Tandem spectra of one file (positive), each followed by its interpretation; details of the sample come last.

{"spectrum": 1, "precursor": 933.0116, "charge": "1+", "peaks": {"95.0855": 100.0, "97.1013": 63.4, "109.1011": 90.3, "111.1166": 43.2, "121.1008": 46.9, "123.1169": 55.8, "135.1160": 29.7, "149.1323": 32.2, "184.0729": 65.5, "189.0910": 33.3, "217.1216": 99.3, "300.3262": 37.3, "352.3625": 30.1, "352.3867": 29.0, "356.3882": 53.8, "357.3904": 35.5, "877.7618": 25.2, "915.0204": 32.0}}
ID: Small ions: 149.1323 C11H17+, 135.1160 C10H15+, 123.1169 C9H15+, 121.1008 C9H13+, 111.1166 C8H15+, 109.1011 C8H13+, 97.1013 C7H13+, 95.0855 C7H11+. Formula: undetermined. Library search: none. RT 4391 s.

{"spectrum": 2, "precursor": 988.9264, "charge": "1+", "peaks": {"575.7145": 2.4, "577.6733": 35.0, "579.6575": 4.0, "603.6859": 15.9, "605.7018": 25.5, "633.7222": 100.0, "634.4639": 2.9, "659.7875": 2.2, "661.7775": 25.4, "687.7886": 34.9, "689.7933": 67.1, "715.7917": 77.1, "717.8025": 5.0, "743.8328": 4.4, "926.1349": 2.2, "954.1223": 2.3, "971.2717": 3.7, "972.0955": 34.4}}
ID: Tentative composition C63H122NO6+. RT 4396 s.

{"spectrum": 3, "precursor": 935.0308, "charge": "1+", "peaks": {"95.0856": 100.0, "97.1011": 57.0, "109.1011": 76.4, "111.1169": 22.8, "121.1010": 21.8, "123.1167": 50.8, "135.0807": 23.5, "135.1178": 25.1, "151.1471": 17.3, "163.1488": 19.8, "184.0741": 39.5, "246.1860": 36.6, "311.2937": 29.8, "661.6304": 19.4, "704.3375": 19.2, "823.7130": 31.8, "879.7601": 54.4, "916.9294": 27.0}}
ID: Small ions: 163.1488 C12H19+, 135.0807 C9H11O+, 123.1167 C9H15+, 121.1010 C9H13+, 111.1169 C8H15+, 109.1011 C8H13+, 97.1011 C7H13+, 95.0856 C7H11+. Formula: undetermined. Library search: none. RT 4398 s.

{"spectrum": 4, "precursor": 631.6750, "charge": "1+", "peaks": {"95.0856": [100.0, "C7H11+"], "97.1012": [70.6, "C7H13+"], "109.1012": [89.4, "C8H13+"], "111.1168": [42.0, "C8H15+"], "121.1011": [4.4, "C9H13+"], "123.1168": [48.9, "C9H15+"], "125.1324": [13.4, "C9H17+"], "135.1165": 3.3, "137.1324": [20.0, "C10H17+"], "151.1479": [9.5, "C11H19+"], "165.1627": 3.9, "264.2698": 3.6, "265.2713": 2.9, "319.3363": [5.1, "C23H43+"], "324.3617": 4.2, "333.3528": 2.8, "347.3653": 3.1, "613.6635": [29.5, "C44H85+ loss of H2O"]}}
ID: C44H87O+; most likely C44H86O as [M+H]+. No structure assigned. Estimated probability 0.80. RT 4399 s.
Structure candidates for C44H86O [M+H]+, most likely first: CCCCCCCCC=CCCCCCCCCCCCCC(O)CCCCCCCCCCCC=CCCCCCCCC (in silico): 0.08; CCCCCCCCC=CCCCCCCCCCCCCCC(=O)CCCCCCCCCCCCCCCCCCCC (in silico): 0.03; something else: 0.89

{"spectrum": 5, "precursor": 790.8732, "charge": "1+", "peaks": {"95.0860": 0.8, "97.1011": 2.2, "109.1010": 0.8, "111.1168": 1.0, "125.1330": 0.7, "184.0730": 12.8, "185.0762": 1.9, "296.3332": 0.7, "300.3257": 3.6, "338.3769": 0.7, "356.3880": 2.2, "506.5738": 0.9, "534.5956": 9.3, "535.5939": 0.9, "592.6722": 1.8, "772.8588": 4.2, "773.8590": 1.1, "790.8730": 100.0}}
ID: Small ions: 125.1330 C9H17+, 111.1168 C8H15+, 109.1010 C8H13+, 97.1011 C7H13+, 95.0860 C7H11+. Formula: undetermined. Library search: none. RT 4401 s.

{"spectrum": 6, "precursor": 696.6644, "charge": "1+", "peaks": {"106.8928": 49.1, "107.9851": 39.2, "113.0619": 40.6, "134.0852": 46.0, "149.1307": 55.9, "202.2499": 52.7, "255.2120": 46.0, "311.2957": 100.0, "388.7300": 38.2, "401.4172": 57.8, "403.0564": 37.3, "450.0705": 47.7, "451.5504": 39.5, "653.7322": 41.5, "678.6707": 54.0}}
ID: Tentative composition C47H86NO2+. RT 4406 s.

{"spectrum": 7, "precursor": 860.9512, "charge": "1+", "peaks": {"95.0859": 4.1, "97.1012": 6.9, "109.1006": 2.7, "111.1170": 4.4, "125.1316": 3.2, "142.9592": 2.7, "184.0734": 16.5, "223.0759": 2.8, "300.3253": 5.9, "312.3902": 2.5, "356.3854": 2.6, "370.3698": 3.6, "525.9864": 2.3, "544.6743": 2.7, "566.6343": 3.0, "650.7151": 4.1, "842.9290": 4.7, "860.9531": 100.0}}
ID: Small ions: 125.1316 C9H17+, 111.1170 C8H15+, 109.1006 C8H13+, 97.1012 C7H13+, 95.0859 C7H11+. Formula: undetermined. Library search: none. RT 4413 s.

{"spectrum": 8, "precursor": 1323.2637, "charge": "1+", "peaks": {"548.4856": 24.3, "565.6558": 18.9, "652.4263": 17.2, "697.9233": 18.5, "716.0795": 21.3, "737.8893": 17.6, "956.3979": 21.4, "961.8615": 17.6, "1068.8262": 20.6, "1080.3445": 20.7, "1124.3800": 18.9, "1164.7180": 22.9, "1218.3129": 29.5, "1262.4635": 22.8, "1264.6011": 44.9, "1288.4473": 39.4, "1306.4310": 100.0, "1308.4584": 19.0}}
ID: Tentative composition C90H164NO4+. Another ion of the same compound would help confirm this. Much of the strong signal is not assigned to this ion. RT 4416 s.

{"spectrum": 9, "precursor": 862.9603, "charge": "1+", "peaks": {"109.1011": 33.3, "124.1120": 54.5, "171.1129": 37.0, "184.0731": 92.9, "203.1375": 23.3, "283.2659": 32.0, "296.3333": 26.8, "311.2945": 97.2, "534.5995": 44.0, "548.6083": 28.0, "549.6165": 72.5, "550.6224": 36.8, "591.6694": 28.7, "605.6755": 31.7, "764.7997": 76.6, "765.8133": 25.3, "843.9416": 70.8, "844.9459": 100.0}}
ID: Precursor loses H2O to 844.9459. Small ions: 124.1120 C8H14N+, 109.1011 C8H13+. Formula: undetermined. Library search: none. RT 4419 s.

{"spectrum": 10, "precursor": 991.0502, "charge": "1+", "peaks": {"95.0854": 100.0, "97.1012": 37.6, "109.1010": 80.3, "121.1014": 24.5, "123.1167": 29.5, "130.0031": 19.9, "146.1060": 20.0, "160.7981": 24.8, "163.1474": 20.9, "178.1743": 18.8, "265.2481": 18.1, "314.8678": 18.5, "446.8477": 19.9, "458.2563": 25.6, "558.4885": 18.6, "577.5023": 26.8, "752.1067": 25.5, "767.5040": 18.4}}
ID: Small ions: 163.1474 C12H19+, 123.1167 C9H15+, 121.1014 C9H13+, 109.1010 C8H13+, 97.1012 C7H13+, 95.0854 C7H11+. Formula: undetermined. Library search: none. RT 4424 s.

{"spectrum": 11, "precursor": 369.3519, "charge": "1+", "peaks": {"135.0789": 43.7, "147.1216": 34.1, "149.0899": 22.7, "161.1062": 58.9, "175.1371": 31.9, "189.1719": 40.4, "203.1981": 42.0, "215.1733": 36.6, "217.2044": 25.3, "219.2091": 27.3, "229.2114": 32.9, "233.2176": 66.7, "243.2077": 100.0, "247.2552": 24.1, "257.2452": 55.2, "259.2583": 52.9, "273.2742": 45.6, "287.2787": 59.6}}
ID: Tentative composition C27H45+. A better scan would help confirm this. Much of the strong signal is not assigned to this ion. RT 4428 s.

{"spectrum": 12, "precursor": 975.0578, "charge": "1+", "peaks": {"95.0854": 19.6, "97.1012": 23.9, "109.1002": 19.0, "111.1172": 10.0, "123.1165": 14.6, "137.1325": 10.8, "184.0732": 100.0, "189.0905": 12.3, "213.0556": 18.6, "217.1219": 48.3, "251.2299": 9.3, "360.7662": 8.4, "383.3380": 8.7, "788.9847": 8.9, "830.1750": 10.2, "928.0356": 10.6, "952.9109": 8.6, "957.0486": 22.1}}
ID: Precursor loses H2O to 957.0486. Small ions: 137.1325 C10H17+, 123.1165 C9H15+, 111.1172 C8H15+, 97.1012 C7H13+, 95.0854 C7H11+. Formula: undetermined. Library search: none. RT 4428 s.

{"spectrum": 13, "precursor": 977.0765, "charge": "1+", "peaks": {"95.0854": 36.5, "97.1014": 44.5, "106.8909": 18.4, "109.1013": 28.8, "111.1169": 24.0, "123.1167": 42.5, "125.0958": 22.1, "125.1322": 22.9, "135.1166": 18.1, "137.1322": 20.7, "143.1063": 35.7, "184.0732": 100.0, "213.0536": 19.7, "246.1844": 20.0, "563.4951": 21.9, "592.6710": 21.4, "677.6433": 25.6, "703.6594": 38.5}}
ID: Small ions: 137.1322 C10H17+, 135.1166 C10H15+, 125.1322 C9H17+, 123.1167 C9H15+, 111.1169 C8H15+, 109.1013 C8H13+, 97.1014 C7H13+, 95.0854 C7H11+. Formula: undetermined. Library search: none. RT 4430 s.

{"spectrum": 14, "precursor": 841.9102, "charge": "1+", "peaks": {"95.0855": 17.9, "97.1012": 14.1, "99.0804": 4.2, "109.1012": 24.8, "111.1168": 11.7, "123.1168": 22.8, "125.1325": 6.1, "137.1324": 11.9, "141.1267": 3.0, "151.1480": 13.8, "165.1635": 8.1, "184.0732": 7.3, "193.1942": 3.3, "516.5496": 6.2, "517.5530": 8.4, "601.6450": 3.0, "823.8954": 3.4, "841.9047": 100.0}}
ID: Small ions: 165.1635 C12H21+, 151.1480 C11H19+, 137.1324 C10H17+, 125.1325 C9H17+, 123.1168 C9H15+, 111.1168 C8H15+, 109.1012 C8H13+, 97.1012 C7H13+, 95.0855 C7H11+. Formula: undetermined. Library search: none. RT 4437 s.

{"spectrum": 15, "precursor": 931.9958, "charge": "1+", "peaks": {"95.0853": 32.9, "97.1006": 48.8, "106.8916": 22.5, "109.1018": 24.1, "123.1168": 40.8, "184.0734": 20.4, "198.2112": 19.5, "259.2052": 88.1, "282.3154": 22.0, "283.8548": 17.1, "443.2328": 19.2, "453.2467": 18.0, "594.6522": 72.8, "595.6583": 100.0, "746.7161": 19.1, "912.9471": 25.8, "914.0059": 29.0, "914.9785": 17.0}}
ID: Small ions: 123.1168 C9H15+, 109.1018 C8H13+, 97.1006 C7H13+, 95.0853 C7H11+. Formula: undetermined. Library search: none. RT 4438 s.

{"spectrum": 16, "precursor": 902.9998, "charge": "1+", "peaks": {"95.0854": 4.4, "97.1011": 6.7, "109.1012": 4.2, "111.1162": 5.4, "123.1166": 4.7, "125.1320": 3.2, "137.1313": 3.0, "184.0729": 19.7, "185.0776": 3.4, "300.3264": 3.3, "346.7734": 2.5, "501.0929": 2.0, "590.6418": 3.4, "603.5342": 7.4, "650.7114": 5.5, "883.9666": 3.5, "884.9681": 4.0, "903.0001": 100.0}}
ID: Small ions: 125.1320 C9H17+, 123.1166 C9H15+, 111.1162 C8H15+, 109.1012 C8H13+, 97.1011 C7H13+, 95.0854 C7H11+. Formula: undetermined. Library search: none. RT 4441 s.

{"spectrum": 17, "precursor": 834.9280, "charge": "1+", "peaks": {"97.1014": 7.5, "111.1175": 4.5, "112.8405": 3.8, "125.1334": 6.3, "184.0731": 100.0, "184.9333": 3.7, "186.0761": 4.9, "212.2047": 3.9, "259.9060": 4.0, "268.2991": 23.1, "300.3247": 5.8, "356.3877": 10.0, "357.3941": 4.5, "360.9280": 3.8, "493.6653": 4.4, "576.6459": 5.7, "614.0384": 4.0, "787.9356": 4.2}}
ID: Small ions: 125.1334 C9H17+, 97.1014 C7H13+. Formula: undetermined. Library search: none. RT 4443 s.

{"spectrum": 18, "precursor": 650.7174, "charge": "1+", "peaks": {"282.3154": [10.4, "C19H40N+"], "300.3258": [4.3, "C19H42NO+"], "310.3465": [4.6, "C21H44N+"], "324.3625": 2.7, "328.3572": [100.0, "C21H46NO+"], "338.3778": [20.5, "C23H48N+"], "352.3934": [4.0, "C24H50N+"], "356.3885": [31.8, "C23H50NO+"], "370.4039": [5.4, "C24H52NO+"], "408.4562": [10.7, "C28H58N+"], "412.4513": [7.7, "C27H58NO+"], "450.5031": [6.4, "C31H64N+"], "454.4974": [4.3, "C30H64NO+"], "492.5496": [4.6, "C34H70N+"], "496.5449": [7.4, "C33H70NO+"], "594.6543": 3.4, "632.7072": 3.9, "650.7181": [75.0, "C44H92NO+ (precursor)"]}}
ID: Tentative composition C44H92NO+. Estimated probability 0.68. RT 4447 s.

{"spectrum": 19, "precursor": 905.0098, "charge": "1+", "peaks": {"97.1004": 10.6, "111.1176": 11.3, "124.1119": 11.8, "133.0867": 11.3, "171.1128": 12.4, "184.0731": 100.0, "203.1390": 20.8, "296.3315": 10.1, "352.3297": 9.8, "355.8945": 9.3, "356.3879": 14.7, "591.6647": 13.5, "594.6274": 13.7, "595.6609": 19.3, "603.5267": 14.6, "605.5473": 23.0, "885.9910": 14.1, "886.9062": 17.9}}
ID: Small ions: 133.0867 C6H13O3+, 124.1119 C8H14N+, 111.1176 C8H15+, 97.1004 C7H13+. Formula: undetermined. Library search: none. RT 4449 s.

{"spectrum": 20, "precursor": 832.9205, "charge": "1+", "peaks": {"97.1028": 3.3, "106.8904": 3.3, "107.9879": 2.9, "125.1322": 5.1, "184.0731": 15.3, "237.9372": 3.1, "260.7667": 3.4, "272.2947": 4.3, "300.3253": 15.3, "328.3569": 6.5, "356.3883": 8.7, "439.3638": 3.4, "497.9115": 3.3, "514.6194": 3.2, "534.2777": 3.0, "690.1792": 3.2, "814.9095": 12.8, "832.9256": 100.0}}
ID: Precursor loses H2O to 814.9095. Small ions: 125.1322 C9H17+. Formula: undetermined. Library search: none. RT 4457 s.

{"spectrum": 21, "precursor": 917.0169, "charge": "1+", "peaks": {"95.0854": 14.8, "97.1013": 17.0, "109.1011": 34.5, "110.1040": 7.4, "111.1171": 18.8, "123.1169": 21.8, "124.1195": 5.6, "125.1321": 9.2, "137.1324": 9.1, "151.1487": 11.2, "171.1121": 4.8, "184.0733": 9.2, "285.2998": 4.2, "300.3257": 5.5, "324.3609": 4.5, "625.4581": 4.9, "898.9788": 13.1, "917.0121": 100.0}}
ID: Small ions: 151.1487 C11H19+, 137.1324 C10H17+, 125.1321 C9H17+, 123.1169 C9H15+, 111.1171 C8H15+, 109.1011 C8H13+, 97.1013 C7H13+, 95.0854 C7H11+. Formula: undetermined. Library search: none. RT 4458 s.

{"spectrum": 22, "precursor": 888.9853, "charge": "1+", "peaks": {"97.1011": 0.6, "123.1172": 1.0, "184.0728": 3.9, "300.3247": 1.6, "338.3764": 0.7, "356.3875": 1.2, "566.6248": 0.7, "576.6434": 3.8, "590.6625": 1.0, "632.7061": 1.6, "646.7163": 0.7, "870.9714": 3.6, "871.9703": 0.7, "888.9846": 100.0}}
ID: Precursor loses H2O to 870.9714. Small ions: 123.1172 C9H15+, 97.1011 C7H13+. Formula: undetermined. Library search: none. RT 4471 s.

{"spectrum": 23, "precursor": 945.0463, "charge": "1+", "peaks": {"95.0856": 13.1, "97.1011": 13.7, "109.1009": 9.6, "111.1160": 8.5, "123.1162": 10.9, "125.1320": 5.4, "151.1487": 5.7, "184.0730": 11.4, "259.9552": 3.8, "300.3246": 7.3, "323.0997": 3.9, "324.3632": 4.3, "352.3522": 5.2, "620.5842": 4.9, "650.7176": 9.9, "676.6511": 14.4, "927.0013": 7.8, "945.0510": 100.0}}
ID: Small ions: 151.1487 C11H19+, 125.1320 C9H17+, 123.1162 C9H15+, 111.1160 C8H15+, 109.1009 C8H13+, 97.1011 C7H13+, 95.0856 C7H11+. Formula: undetermined. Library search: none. RT 4472 s.

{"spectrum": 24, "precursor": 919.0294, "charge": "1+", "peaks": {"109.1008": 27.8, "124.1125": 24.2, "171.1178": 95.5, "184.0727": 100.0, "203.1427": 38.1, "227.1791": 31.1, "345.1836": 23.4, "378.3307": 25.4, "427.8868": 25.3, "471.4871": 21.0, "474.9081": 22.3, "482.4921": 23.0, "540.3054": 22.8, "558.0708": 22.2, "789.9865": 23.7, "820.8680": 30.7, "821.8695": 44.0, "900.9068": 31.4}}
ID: Precursor loses C5H7NO3 to 789.9865. Small ions: 171.1178 C13H15+, 124.1125 C8H14N+, 109.1008 C8H13+. Formula: undetermined. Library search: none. RT 4474 s.

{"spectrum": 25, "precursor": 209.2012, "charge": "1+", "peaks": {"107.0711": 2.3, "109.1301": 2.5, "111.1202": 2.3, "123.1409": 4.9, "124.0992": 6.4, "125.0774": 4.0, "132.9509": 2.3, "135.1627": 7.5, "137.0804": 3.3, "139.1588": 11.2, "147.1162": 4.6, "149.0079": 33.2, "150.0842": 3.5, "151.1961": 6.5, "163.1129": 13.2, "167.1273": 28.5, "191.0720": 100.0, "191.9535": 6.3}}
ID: Composition C13H25N2+; not identified further. A better scan would help confirm this. Much of the strong signal is not assigned to this ion. RT 4476 s.

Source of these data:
Organism or sample type: Homo sapiens
Mass spectrometer: LTQ Orbitrap Velos
Sample: material: primary lung fibroblasts; method: lipidomics LC-MS/MS, HSST3 column, positive mode; time: 36 h; treatment: mock infection (control)
Project: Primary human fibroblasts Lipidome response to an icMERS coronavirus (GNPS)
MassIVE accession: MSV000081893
